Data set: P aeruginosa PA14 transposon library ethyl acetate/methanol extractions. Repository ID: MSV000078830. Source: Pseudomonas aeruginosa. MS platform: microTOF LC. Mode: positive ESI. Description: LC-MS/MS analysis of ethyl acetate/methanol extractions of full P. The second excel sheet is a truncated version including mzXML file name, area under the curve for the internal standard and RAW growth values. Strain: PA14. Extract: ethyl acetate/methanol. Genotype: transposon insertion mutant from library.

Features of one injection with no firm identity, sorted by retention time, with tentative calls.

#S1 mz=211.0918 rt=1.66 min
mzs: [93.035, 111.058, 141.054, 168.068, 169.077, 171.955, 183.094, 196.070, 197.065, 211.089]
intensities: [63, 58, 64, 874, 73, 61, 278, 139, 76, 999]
Best ion formula, uncertain: C10H15N2OS+. Another ion of the same compound would help confirm this.

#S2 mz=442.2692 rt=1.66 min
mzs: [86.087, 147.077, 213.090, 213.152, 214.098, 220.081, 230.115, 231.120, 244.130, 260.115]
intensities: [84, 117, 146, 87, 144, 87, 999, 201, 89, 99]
Best ion formula, uncertain: C20H36N5O6+. A better scan would help confirm this.
Structure candidates for C20H35N5O6 [M+H]+, most likely first: CCC(C)C(N)C(=O)NC(C(=O)N1CCCC1C(=O)NC(CC(N)=O)C(=O)O)C(C)C (in silico): 0.07; CC(C)CC(N)C(=O)NC(C(=O)N1CCCC1C(=O)NC(CC(N)=O)C(=O)O)C(C)C (in silico): 0.03; none of these: 0.90
Peak assignments: 260.115 C11H18NO6+ (C9H18N4 lost); 244.130 C10H18N3O4+ (C10H18N2O2 lost); 214.098 C12H12N3O+; 213.090 C14H13O2+; 147.077 C5H11N2O3+

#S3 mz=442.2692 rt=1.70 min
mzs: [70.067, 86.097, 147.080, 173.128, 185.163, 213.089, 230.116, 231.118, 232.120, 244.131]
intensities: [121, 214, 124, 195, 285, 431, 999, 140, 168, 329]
Likely formula C20H35N5O6 ([M+H]+, ion C20H36N5O6+).
Structure candidates for C20H35N5O6 [M+H]+, most likely first: CCC(C)C(N)C(=O)NC(C(=O)N1CCCC1C(=O)NC(CC(N)=O)C(=O)O)C(C)C (in silico): 0.06; CC(C)CC(N)C(=O)NC(C(=O)N1CCCC1C(=O)NC(CC(N)=O)C(=O)O)C(C)C (in silico): 0.04; none of these: 0.90
Peak assignments: 244.131 C10H18N3O4+ (C10H18N2O2 lost); 173.128 C8H17N2O2+; 147.080 C10H11O+; 86.097 C5H12N+
